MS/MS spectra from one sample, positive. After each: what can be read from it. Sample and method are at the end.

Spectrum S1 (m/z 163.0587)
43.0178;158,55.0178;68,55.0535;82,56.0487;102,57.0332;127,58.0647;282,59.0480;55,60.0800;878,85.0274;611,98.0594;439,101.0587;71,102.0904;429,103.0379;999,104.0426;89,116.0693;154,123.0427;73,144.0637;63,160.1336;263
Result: The ion is C6H11O5+. Elutes at 0.9 min.

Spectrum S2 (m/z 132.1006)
44.0485;46 [C2H6N+ (loss of C4H8O2)],69.0692;127 [C5H9+ (loss of CH5NO2)],70.0647;78 [C4H8N+ (loss of C2H6O2)],74.0230;64 [C2H4NO2+ (loss of C4H10)],84.0434;125 [C4H6NO+ (loss of C2H8O)],84.0806;25,86.0958;999 [C5H12N+ (loss of CH2O2)],87.0990;49,90.0541;80 [C3H8NO2+ (loss of C3H6)]
Result: Tentatively Leucine, CC(C)CC(N)C(=O)O or a related isomer (C6H13NO2, [M+H]+). Likely class: Carboxylic acids and derivatives. (p = 0.64). Elutes at 0.8 min.
Possible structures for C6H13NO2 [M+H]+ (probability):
Leucine, CC(C)CC(N)C(=O)O: 0.64
Isoleucine, CCC(C)C(N)C(=O)O: 0.05
not listed: 0.31

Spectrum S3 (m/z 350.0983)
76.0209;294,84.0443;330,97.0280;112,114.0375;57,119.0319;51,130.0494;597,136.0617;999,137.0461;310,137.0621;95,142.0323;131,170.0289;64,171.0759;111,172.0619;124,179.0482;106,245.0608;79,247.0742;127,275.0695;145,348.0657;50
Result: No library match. Ranked ion formulas (unconfirmed): C12H20N3O7S+ 0.10. Fragments with one fitting formula: 130.0494 C5H8NO3+, 97.0280 C5H5O2+, 84.0443 C4H6NO+. Commonly read as 84.0443 (glutamate or glutamine fragment), though other structures fit. Elutes at 1.7 min.

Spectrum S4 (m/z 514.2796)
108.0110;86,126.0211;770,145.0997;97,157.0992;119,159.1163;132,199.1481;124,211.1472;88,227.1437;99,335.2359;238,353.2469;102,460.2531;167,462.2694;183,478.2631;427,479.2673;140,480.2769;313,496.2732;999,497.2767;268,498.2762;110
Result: Likely formula C26H43NO7S ([M+H]+, ion C26H44NO7S+). Elutes at 5.9 min.

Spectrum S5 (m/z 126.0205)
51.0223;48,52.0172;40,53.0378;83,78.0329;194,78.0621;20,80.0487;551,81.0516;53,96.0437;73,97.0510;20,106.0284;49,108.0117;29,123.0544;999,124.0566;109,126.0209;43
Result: The ion is C2H8NO3S+. Much of the strong signal is not assigned to this ion. Elutes at 0.6 min.

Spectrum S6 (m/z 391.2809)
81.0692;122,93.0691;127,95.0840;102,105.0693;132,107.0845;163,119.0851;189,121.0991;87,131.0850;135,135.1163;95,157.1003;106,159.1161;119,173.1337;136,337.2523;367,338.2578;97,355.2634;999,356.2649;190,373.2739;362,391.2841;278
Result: The ion is C24H39O4+. Elutes at 6.4 min.

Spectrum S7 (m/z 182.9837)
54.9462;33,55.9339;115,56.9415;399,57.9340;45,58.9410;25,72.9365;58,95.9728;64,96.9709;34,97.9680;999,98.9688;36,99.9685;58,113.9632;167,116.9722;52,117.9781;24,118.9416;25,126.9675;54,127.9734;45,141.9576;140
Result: Reads as inorganic or metal-containing ion. (p = 0.80). Elutes at 0.3 min.

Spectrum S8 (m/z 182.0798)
56.9412;70,60.0802;46,65.0377;141 [C5H5+],77.0377;270 [C6H5+ phenyl],86.0956;250,91.0534;578 [C7H7+ benzyl/tropylium],95.0481;97 [C6H7O+ (loss of C3H5NO2)],97.9680;83,98.9832;128,107.0482;99 [C7H7O+ hydroxybenzyl],113.9636;39,119.0488;349 [C8H7O+ (loss of CH5NO2)],123.0434;511 [C7H7O2+ (loss of C2H5NO)],124.9995;269,136.0748;999 [C8H10NO+ tyrosine immonium],137.0786;107,147.0435;118 [C9H7O2+ (loss of H2O + NH3)],165.0533;130 [C9H9O3+ (loss of NH3)]
Result: Likely Tyrosine, NC(Cc1ccc(O)cc1)C(=O)O (C9H11NO3, [M+H]+). Likely class: Carboxylic acids and derivatives. (p = 0.88). Elutes at 1.0 min.
Possible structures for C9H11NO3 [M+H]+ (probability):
Tyrosine, NC(Cc1ccc(O)cc1)C(=O)O: 0.88
not listed: 0.12

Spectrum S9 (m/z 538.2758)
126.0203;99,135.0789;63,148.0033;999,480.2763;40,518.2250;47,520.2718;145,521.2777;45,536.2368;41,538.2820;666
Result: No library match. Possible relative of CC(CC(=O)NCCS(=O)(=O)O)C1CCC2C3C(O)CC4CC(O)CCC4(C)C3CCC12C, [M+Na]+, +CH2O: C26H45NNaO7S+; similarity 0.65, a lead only. No formula scored well. Elutes at 5.7 min.

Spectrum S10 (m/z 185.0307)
56.0483;101 [C3H6N+],58.0642;71 [C3H8N+],60.0799;137 [C3H10N+],70.0648;64 [C4H8N+],71.0727;210,72.0799;61 [C4H10N+],80.9728;247 [C2H2KO+],84.0437;110 [C4H6NO+],84.0795;86,86.0954;637,97.0278;54 [C5H5O2+ (loss of H5KN2O)],97.9675;86,98.9839;437 [C2H4KO2+ (loss of C3H6N2O)],100.0739;44,104.1062;56,124.9991;999 [C4H6KO2+ (loss of CH4N2O)],142.0879;49,166.0016;93
Result: [M+K]+ of C5H10N2O3; best candidate, uncertain: Glutamine, NC(=O)CCC(N)C(=O)O. Another ion of the same compound would help confirm this. (p = 0.59). Elutes at 0.6 min.

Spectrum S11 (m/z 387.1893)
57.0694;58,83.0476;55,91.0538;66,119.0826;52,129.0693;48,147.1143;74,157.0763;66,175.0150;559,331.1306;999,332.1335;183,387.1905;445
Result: Ion formula probably C19H32O6P+. Elutes at 7.4 min.

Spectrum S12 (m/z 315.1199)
77.0378;125 [C6H5+],105.0328;597 [C7H5O+],106.0361;46,149.0591;999 [C9H9O2+],150.0624;71
Result: [M+H]+ of C18H18O5; probably Diethylene glycol dibenzoate, O=C(OCCOCCOC(=O)c1ccccc1)c1ccccc1 or a near isomer. (p = 0.88). Elutes at 7.6 min.
Possible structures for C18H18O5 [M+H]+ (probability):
Diethylene glycol dibenzoate, O=C(OCCOCCOC(=O)c1ccccc1)c1ccccc1: 0.42
not listed: 0.58

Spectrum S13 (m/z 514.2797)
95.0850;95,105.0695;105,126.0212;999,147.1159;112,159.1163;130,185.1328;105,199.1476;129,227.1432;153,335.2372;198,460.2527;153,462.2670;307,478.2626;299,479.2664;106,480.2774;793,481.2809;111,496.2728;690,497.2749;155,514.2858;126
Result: Ion formula probably C26H44NO7S+. Elutes at 5.8 min.

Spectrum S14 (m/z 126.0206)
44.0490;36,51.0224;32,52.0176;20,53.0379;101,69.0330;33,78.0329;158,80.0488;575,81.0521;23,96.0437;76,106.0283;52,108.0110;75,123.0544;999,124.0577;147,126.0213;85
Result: The ion is C2H8NO3S+. Much of the strong signal is not assigned to this ion. Elutes at 0.8 min.

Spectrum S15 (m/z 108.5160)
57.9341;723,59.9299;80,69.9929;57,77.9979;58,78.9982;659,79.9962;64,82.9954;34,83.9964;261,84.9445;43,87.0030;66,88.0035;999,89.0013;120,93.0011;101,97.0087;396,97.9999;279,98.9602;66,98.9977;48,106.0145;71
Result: Reads as inorganic or metal-containing ion. A better scan would help confirm this. (p = 0.62). Elutes at 8.8 min.

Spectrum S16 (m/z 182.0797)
58.0642;56 [C3H8N+],60.0805;73,65.0376;117 [C5H5+],71.0724;99,77.0375;184 [C6H5+],80.9731;99,86.0958;273,91.0536;626 [C7H7+ (loss of C2H5NO3)],95.0481;103 [C6H7O+ (loss of C3H5NO2)],98.9834;276,107.0485;128 [C7H7O+ (loss of C2H5NO2)],119.0482;311 [C8H7O+ (loss of CH5NO2)],123.0435;513 [C7H7O2+ (loss of C2H5NO)],124.9996;392,136.0754;999 [C8H10NO+ (loss of CH2O2)],137.0781;110,147.0432;147 [C9H7O2+ (loss of H2O + NH3)],165.0545;194 [C9H9O3+ (loss of NH3)]
Result: [M+H]+ of C9H11NO3; best candidate, uncertain: Tyrosine, NC(Cc1ccc(O)cc1)C(=O)O. Likely class: Carboxylic acids and derivatives. (p = 0.57). Elutes at 0.7 min.
Possible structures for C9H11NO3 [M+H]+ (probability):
Tyrosine, NC(Cc1ccc(O)cc1)C(=O)O: 0.57
not listed: 0.43

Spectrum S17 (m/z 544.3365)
60.0805;26,86.0956;95 [C5H12N+],124.9994;112 [C2H6O4P+],184.0730;999 [C5H15NO4P+],185.0761;47,544.3422;206 [C28H51NO7P+ (precursor)]
Result: Tentatively the lipid LPC 20:4 (C28H50NO7P, [M+H]+). (p = 0.53). Elutes at 8.2 min.

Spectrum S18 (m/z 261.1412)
56.0489;118 [C3H6N+],70.0636;32,84.0434;519 [C4H6NO+],86.0954;999 [C5H12N+],87.0991;67,98.9849;45,102.0521;50,130.0491;183 [C5H8NO3+],132.1007;742 [C6H14NO2+],133.1027;65,134.1084;34,136.0603;100 [C4H10NO4+],142.0495;40 [C6H8NO3+],198.1127;291,243.1358;34,244.1171;227 [C11H18NO5+ (loss of NH3)],245.1193;36
Result: Tentatively gamma-Glutamylleucine, CC(C)CC(NC(=O)CCC(N)C(=O)O)C(=O)O or a related isomer (C11H20N2O5, [M+H]+). Likely class: Carboxylic acids and derivatives. (p = 0.57). Elutes at 3.3 min.
Possible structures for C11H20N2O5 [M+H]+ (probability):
gamma-Glutamylleucine, CC(C)CC(NC(=O)CCC(N)C(=O)O)C(=O)O: 0.57
gamma-Glu-Ile, CCC(C)C(NC(=O)CCC(N)C(=O)O)C(=O)O: 0.15
2-[[(4S)-4-amino-4-carboxybutanoyl]amino]hexanoic acid, CCCCC(NC(=O)CCC(N)C(=O)O)C(=O)O: 0.08
not listed: 0.20

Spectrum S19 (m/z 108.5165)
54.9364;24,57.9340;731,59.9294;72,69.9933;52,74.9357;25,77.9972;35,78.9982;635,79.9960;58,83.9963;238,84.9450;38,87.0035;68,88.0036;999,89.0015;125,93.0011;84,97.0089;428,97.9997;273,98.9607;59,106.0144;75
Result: Reads as inorganic or metal-containing ion. A better scan would help confirm this. (p = 0.76). Elutes at 9.0 min.

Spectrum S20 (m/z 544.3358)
60.0803;22,86.0956;115 [C5H12N+],124.9989;107 [C2H6O4P+],184.0727;999 [C5H15NO4P+],185.0754;49,544.3422;189 [C28H51NO7P+ (precursor)]
Result: Tentatively the lipid LPC 20:4 (C28H50NO7P, [M+H]+). (p = 0.53). Elutes at 8.3 min.

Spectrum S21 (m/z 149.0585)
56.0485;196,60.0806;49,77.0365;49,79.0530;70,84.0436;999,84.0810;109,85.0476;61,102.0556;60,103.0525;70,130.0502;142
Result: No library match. No formula scored well. Fragments with one fitting formula: 84.0810 C5H10N+, 79.0530 C6H7+, 56.0485 C3H6N+. Elutes at 1.6 min.

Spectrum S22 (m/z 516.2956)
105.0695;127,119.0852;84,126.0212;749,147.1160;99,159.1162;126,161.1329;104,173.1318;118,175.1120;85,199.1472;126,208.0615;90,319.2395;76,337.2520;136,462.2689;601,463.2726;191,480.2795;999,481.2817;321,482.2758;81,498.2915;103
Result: [M+H]+ of C26H45NO7S; best candidate, uncertain: taurohyocholic acid, CC(CCC(=O)NCCS(=O)(=O)O)C1CCC2C3C(O)C(O)C4CC(O)CCC4(C)C3CCC12C. Elutes at 5.5 min.

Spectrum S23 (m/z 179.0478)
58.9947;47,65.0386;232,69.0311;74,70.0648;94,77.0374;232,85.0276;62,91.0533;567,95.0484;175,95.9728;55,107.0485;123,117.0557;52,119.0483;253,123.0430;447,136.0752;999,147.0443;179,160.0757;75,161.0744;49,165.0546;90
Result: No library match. No formula scored well. Fragments with one fitting formula: 85.0276 C4H5O2+, 70.0648 C4H8N+, 65.0386 C5H5+. Elutes at 1.0 min.

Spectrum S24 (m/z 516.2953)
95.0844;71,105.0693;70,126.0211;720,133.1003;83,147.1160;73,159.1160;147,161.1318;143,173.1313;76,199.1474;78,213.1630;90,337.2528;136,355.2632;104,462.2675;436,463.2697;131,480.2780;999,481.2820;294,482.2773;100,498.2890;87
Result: [M+H]+ of C26H45NO7S; best candidate, uncertain: taurohyocholic acid, CC(CCC(=O)NCCS(=O)(=O)O)C1CCC2C3C(O)C(O)C4CC(O)CCC4(C)C3CCC12C. Elutes at 5.6 min.

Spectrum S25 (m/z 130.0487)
43.0292;65,44.0492;194 [C2H6N+ (loss of C3H2O3)],58.0651;43 [C3H8N+ (loss of C2O3)],68.9816;114,69.0331;95 [C4H5O+ (loss of CH3NO2)],70.0644;317,71.0604;44,81.0315;61,82.0134;45,82.0487;61,84.0437;999 [C4H6NO+ (loss of CH2O2)],84.0799;338,86.0578;55,87.0541;91,90.0544;555,91.0574;40,116.0699;41,130.0489;124 [C5H8NO3+ (precursor)]
Result: Likely formula C5H7NO3 ([M+H]+, ion C5H8NO3+). (p = 0.81). Elutes at 0.4 min.

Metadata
Organism: Mus musculus
MS platform: impact II
Method: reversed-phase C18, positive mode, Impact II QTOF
Material: liver
Title: Analysis of dietary 13C6 isotope tracing through untargeted metabolomics - Reversephasepositive part
MassIVE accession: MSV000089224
